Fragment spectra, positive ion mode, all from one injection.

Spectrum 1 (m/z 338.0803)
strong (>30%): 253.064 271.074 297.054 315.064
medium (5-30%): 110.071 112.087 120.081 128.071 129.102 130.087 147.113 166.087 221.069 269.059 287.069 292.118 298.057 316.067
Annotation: Low-mass fragments fit 130.087 C6H12NO2+, 128.071 C6H10NO2+, 112.087 C5H10N3+, 110.071 C5H8N3+. Elutes at 93 s.

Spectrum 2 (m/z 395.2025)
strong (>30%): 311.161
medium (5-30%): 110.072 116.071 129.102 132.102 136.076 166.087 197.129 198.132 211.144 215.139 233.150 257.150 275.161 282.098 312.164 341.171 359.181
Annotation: Neutral losses: 3 H2O to 341.171, C6H10O5 to 233.150, C6H12O6 to 215.139. Formula candidates: C16H31N2O9+ 0.69. The first would be C16H30N2O9 as [M+H]+. Assuming C16H31N2O9+: fragments: 359.181 C16H27N2O7+, 341.171 C16H25N2O6+, 311.161 C15H23N2O5+, 282.098 C13H16NO6+, 275.161 C12H23N2O5+, 257.150 C12H21N2O4+, 233.150 C10H21N2O4+, 215.139 C10H19N2O3+, 211.144 C11H19N2O2+, 197.129 C10H17N2O2+, 166.087 C9H12NO2+, 136.076 C8H10NO+, 132.102 C6H14NO2+, 116.071 C5H10NO2+. Elutes at 94 s.

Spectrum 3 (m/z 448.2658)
strong (>30%): 147.113 [C6H15N2O2+] 189.076 [C8H13O5+] 256.155 [C13H22NO4+] 448.266 [C20H38N3O8+ precursor]
medium (5-30%): 129.102 130.086 [C6H12NO2+] 182.118 [C10H16NO2+] 225.124 [C11H17N2O3+] 243.134 [C11H19N2O4+] 274.165 [C13H24NO5+] 302.160 [C14H24NO6+] 356.219 [C17H30N3O5+] 364.187 [C18H26N3O5+] 430.256 [C20H36N3O7+]
weak (<5%): 110.071 [C5H8N3+] 183.149 [C10H19N2O+] 338.208 [C17H28N3O4+] 405.226
Annotation: Tentative composition C20H38N3O8+. Elutes at 96 s.

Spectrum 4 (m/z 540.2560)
strong (>30%): 456.214 [C24H30N3O6+] 504.235 [C25H34N3O8+]
medium (5-30%): 110.071 [C5H8N3+] 129.102 215.139 [C10H19N2O3+] 216.124 [C10H18NO4+] 229.082 [C9H13N2O5+] 247.144 [C14H19N2O2+] 271.093 [C11H15N2O6+] 279.134 [C14H19N2O4+] 280.118 [C14H18NO5+] 295.166 [C15H23N2O4+] 341.150 425.215 [C17H33N2O10+] 457.217 486.224 [C25H32N3O7+] 505.238 522.245 [C25H36N3O9+]
Annotation: Tentative composition C25H38N3O10+. Elutes at 97 s.

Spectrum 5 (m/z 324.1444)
strong (>30%): 210.076 [C10H12NO4+] 324.145 [C16H22NO6+ precursor]
weak (<5%): 120.081 129.102 152.071 [C8H10NO2+] 164.071 [C9H10NO2+] 166.086 [C9H12NO2+] 192.066 [C10H10NO3+] 211.080 232.061 234.076 [C12H12NO4+] 250.071 [C12H12NO5+] 255.028 261.123 262.127 278.066 306.061 306.097
Annotation: Tentative composition C16H22NO6+. This ion alone may not settle the call. Elutes at 98 s.

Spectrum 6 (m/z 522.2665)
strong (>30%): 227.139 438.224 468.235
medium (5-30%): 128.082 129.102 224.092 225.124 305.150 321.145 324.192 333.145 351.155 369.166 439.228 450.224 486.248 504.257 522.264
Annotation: Neutral losses: H2O to 504.257, 3 H2O to 468.235. Low-mass fragments fit 128.082 C5H10N3O+. Elutes at 99 s.

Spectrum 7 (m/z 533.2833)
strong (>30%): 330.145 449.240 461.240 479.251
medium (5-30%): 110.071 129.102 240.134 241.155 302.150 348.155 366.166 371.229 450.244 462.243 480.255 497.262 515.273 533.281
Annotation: Neutral losses: H2O to 515.273, 3 H2O to 479.251, C6H10O5 to 371.229. Low-mass fragments fit 110.071 C5H8N3+. Elutes at 99 s.

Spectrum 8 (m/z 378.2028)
strong (>30%): 279.134 [C14H19N2O4+]
medium (5-30%): 169.134 [C9H17N2O+] 197.129 [C10H17N2O2+] 280.138 378.203 [C19H28N3O5+ precursor]
weak (<5%): 136.076 182.081
Annotation: Tentatively Val-Pro-Tyr, CC(C)C(N)C(=O)N1CCCC1C(=O)NC(Cc1ccc(O)cc1)C(=O)O or a related isomer (C19H27N3O5, [M+H]+). Elutes at 102 s.
Structure candidates for C19H27N3O5 [M+H]+, most likely first: Val-Pro-Tyr, CC(C)C(N)C(=O)N1CCCC1C(=O)NC(Cc1ccc(O)cc1)C(=O)O, p=63% | other, p=37%

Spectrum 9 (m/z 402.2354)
strong (>30%): 175.119 [C6H15N4O2+] 288.203 [C12H26N5O3+] 402.235 [C17H32N5O6+ precursor]
medium (5-30%): 129.102 155.118 [C8H15N2O+] 158.093 [C6H12N3O2+] 228.123 [C11H18NO4+] 254.114 [C11H16N3O4+] 271.140 [C11H19N4O4+] 289.151 [C11H21N4O5+] 366.098
weak (<5%): 110.071 [C5H8N3+] 112.087 [C5H10N3+] 116.071 [C5H10NO2+] 182.118 [C10H16NO2+] 211.108 [C10H15N2O3+] 289.207 292.061
Annotation: Ion C17H32N5O6+, likely [M+H]+ of C17H31N5O6; structure open. Elutes at 102 s.

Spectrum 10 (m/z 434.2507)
strong (>30%): 225.124 [C11H17N2O3+]
medium (5-30%): 110.071 [C5H8N3+] 129.102 189.076 [C8H13O5+] 226.127 299.161 [C14H23N2O5+] 324.192 [C16H26N3O4+] 335.182 [C14H27N2O7+] 342.203 [C16H28N3O5+] 416.239 [C19H34N3O7+] 434.251 [C19H36N3O8+ precursor]
weak (<5%): 116.071 130.086 136.076 158.093 [C6H12N3O2+] 175.119 207.113 243.134
Annotation: Tentative composition C19H36N3O8+. Elutes at 103 s.

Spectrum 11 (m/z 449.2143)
strong (>30%): 405.225 [C19H29N6O4+] 449.215 [C20H29N6O6+ precursor]
medium (5-30%): 112.076 [C6H10NO+] 129.102 130.086 [C6H12NO2+] 141.102 [C7H13N2O+] 147.113 [C6H15N2O2+] 175.119 [C6H15N4O2+] 183.124 [C8H15N4O+] 189.076 [C8H13O5+] 211.145 [C11H19N2O2+] 249.124 [C13H17N2O3+] 258.156 [C10H20N5O3+] 269.150 302.147 [C11H20N5O5+] 346.177 [C18H24N3O4+] 388.199 [C19H26N5O4+] 406.229
Annotation: Ion C20H29N6O6+, likely [M+H]+ of C20H28N6O6; structure open. A better scan would help confirm this. Elutes at 103 s.

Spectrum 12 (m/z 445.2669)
strong (>30%): 245.114 [C10H17N2O5+] 445.266 [C20H37N4O7+ precursor]
medium (5-30%): 110.071 [C5H8N3+] 129.102 130.086 [C6H12NO2+] 147.113 [C6H15N2O2+] 173.129 [C8H17N2O2+] 186.076 [C8H12NO4+] 225.124 [C11H17N2O3+] 243.134 [C11H19N2O4+] 246.117 260.197 [C12H26N3O3+] 299.161 [C14H23N2O5+] 313.176 [C15H25N2O5+] 356.218 [C17H30N3O5+] 380.219 [C19H30N3O5+] 398.229 [C19H32N3O6+]
weak (<5%): 229.155 [C11H21N2O3+]
Annotation: Ion C20H37N4O7+, likely [M+H]+ of C20H36N4O7; structure open. Elutes at 104 s.

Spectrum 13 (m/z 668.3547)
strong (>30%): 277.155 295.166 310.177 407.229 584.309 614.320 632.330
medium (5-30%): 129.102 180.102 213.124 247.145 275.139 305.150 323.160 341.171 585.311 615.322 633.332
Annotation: No confident match or formula. Elutes at 104 s.

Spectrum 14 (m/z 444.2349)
strong (>30%): 129.102 147.113 [C6H15N2O2+] 245.114 [C10H17N2O5+] 313.176 [C15H25N2O5+] 380.218 [C19H30N3O5+] 398.229 [C19H32N3O6+] 444.236 [C20H34N3O8+ precursor]
medium (5-30%): 130.086 [C6H12NO2+] 173.129 [C8H17N2O2+] 260.197 [C12H26N3O3+] 267.170 [C14H23N2O3+] 270.134 [C13H20NO5+] 284.197 [C14H26N3O3+] 312.131 [C14H20N2O6+•] 330.203 [C15H28N3O5+] 362.208 [C19H28N3O4+] 408.213 [C20H30N3O6+] 426.224 [C20H32N3O7+]
Annotation: Ion C20H34N3O8+, likely [M+H]+ of C20H33N3O8; structure open. Elutes at 105 s.

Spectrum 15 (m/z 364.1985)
strong (>30%): 158.093 [C6H12N3O2+] 175.119 [C6H15N4O2+] 364.198 [C17H26N5O4+ precursor]
medium (5-30%): 116.071 [C5H10NO2+] 120.081 162.092 [C10H12NO+] 190.086 [C11H12NO2+] 346.188 [C17H24N5O3+]
weak (<5%): 110.071 [C5H8N3+] 112.087 [C5H10N3+] 114.103 [C5H12N3+] 115.087 [C5H11N2O+] 129.102 152.057 [C5H6N5O+] 176.123 187.144 [C9H19N2O2+] 227.056 334.129
Annotation: Tentatively CC(=O)NC(Cc1ccccc1)C(=O)NC(CCCN=C(N)N)C(=O)O or a related isomer (C17H25N5O4, [M+H]+). Elutes at 105 s.
Structure candidates for C17H25N5O4 [M+H]+, most likely first: CC(=O)NC(Cc1ccccc1)C(=O)NC(CCCN=C(N)N)C(=O)O, p=57% | other, p=43%

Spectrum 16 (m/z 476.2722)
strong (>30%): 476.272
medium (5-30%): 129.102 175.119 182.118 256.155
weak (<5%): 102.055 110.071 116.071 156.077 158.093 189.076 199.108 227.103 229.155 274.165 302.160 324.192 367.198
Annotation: Low-mass fragments fit 158.093 C6H12N3O2+, 156.077 C6H10N3O2+, 116.071 C5H10NO2+, 110.071 C5H8N3+, 102.055 C4H8NO2+. Often a marker: 110.071 (histidine immonium); isomers are possible. Formula candidates: C20H38N5O8+ 0.41. Elutes at 105 s.

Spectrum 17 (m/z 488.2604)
strong (>30%): 129.102 213.124 [C10H17N2O3+] 261.160 [C15H21N2O2+] 291.171 [C16H23N2O3+] 309.181 [C16H25N2O4+] 404.219 [C21H30N3O5+] 434.229 [C22H32N3O6+] 452.240 [C22H34N3O7+]
medium (5-30%): 209.129 [C11H17N2O2+] 217.134 [C13H17N2O+] 225.124 [C11H17N2O3+] 230.139 [C11H20NO4+] 245.129 [C14H17N2O2+] 289.155 337.176 [C17H25N2O5+] 342.166 [C15H24N3O6+] 405.222 453.243
Annotation: Ion C22H38N3O9+, likely [M+H]+ of C22H37N3O9; structure open. Elutes at 107 s.

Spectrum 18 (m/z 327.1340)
strong (>30%): 136.076 [C8H10NO+]
medium (5-30%): 107.049 [C7H7O+] 153.139 164.071 [C9H10NO2+] 183.149 209.129 211.144 212.092 [C10H14NO4+] 213.124 221.092 [C11H13N2O3+] 229.155 254.118 [C16H16NO2+] 281.150 299.139 [C17H19N2O3+] 309.145 327.134 [C18H19N2O4+ precursor]
weak (<5%): 137.079 230.159
Annotation: Tentatively O=C1NC(Cc2ccc(O)cc2)C(=O)NC1Cc1ccc(O)cc1 or a related isomer (C18H18N2O4, [M+H]+). Elutes at 107 s.
Structure candidates for C18H18N2O4 [M+H]+, most likely first: O=C1NC(Cc2ccc(O)cc2)C(=O)NC1Cc1ccc(O)cc1, p=66% | other, p=34%

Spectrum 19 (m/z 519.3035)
strong (>30%): 357.250 [C17H33N4O4+] 381.250 435.260 436.208 447.261 465.271 [C23H37N4O6+] 483.282 [C23H39N4O7+] 484.230
medium (5-30%): 129.101 147.112 183.149 [C10H19N2O+] 211.144 [C11H19N2O2+] 214.108 [C10H16NO4+] 255.134 [C12H19N2O4+] 355.234 448.208 466.219 501.292 [C23H41N4O8+]
Annotation: Ion C23H43N4O9+, likely [M+H]+ of C23H42N4O9; structure open. Elutes at 109 s.

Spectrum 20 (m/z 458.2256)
strong (>30%): 128.082 [C5H10N3O+] 412.220 [C18H30N5O6+] 440.215 [C19H30N5O7+] 458.225 [C19H32N5O8+ precursor]
medium (5-30%): 110.071 [C5H8N3+] 116.071 [C5H10NO2+] 129.102 145.109 [C5H13N4O+] 146.093 [C5H12N3O2+] 175.119 [C6H15N4O2+] 229.155 [C11H21N2O3+] 267.134 [C13H19N2O4+] 320.077 344.194 [C14H26N5O5+] 353.171 [C17H25N2O6+] 368.230 [C17H30N5O4+] 373.177 [C18H23N5O4+•] 441.219
Annotation: Ion C19H32N5O8+, likely [M+H]+ of C19H31N5O8; structure open. A better scan would help confirm this. Elutes at 109 s.

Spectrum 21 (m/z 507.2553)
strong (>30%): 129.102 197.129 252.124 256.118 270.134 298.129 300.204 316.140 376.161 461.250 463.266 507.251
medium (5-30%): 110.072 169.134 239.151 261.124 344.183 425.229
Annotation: Neutral losses: CO2 to 463.266, CH2O2 to 461.250. Formula candidates: C22H39N2O11+ 0.88. The first would be C22H38N2O11 as [M+H]+. Assuming C22H39N2O11+: fragments: 463.266 C21H39N2O9+, 461.250 C21H37N2O9+, 425.229 C21H33N2O7+, 376.161 C16H26NO9+, 316.140 C14H22NO7+, 298.129 C14H20NO6+, 270.134 C13H20NO5+, 261.124 C14H17N2O3+, 256.118 C12H18NO5+, 252.124 C13H18NO4+, 197.129 C10H17N2O2+, 169.134 C9H17N2O+. Elutes at 110 s.

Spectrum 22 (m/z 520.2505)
strong (>30%): 436.208 [C21H30N3O7+] 484.230 [C22H34N3O9+]
medium (5-30%): 110.071 [C5H8N3+] 129.102 147.113 [C6H15N2O2+] 214.108 [C10H16NO4+] 225.124 [C11H17N2O3+] 227.103 [C10H15N2O4+] 232.118 [C10H18NO5+] 317.114 339.155 [C16H23N2O6+] 353.135 358.198 [C16H28N3O6+] 437.212 448.209 [C22H30N3O7+] 466.219 [C22H32N3O8+] 485.233 520.245 [C22H38N3O11+ precursor]
Annotation: Tentative composition C22H38N3O11+. Elutes at 111 s.

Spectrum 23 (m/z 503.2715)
strong (>30%): 129.102 276.156 [C11H22N3O5+]
medium (5-30%): 147.113 [C6H15N2O2+] 182.093 [C8H12N3O2+] 200.128 [C10H18NO3+] 225.124 [C11H17N2O3+] 242.187 [C12H24N3O2+] 259.129 [C11H19N2O5+] 389.239 [C17H33N4O6+] 416.214 [C19H32N2O8+•] 420.214 [C21H30N3O6+] 424.219 [C21H32N2O7+•] 442.230 [C21H34N2O8+•] 503.273 [C22H39N4O9+ precursor]
weak (<5%): 110.071 [C5H8N3+] 136.087 [C7H10N3+] 338.207 [C17H28N3O4+] 391.146 [C14H23N4O9+]
Annotation: Ion C22H39N4O9+, likely [M+H]+ of C22H38N4O9; structure open. Elutes at 111 s.

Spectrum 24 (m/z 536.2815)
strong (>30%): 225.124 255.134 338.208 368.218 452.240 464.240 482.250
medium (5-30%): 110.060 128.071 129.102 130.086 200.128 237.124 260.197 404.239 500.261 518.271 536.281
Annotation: Neutral losses: H2O to 518.271, 2 H2O to 500.261, 3 H2O to 482.250, C5H8O4 to 404.239. Low-mass fragments fit 130.086 C6H12NO2+, 128.071 C6H10NO2+, 110.060 C6H8NO+. Formula candidates: C23H42N3O11+ 0.28. Elutes at 113 s.

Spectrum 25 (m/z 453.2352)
strong (>30%): 153.139 [C9H17N2+] 181.134 [C10H17N2O+] 209.129 [C11H17N2O2+] 257.114 [C11H17N2O5+]
medium (5-30%): 110.071 [C5H8N3+] 129.102 156.077 [C6H10N3O2+] 182.137 210.132 227.139 [C11H19N2O3+]
weak (<5%): 120.081 136.076 154.142 167.155 175.119 223.145 258.118 453.235 [C21H33N4O7+ precursor]
Annotation: Ion C21H33N4O7+, likely [M+H]+ of C21H32N4O7; structure open. Elutes at 113 s.

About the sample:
Organism: Bradyrhizobium sp. CF659
Mass spectrometer: Q Exactive
Preparation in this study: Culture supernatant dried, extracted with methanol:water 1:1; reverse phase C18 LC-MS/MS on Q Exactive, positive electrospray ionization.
Medium: R2A
Material: culture supernatant
Extract: methanol-water (1:1)
Method: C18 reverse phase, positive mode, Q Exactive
Strain: Bradyrhizobium sp. CF659
Title: Populus trees 153 microbial isolates
MassIVE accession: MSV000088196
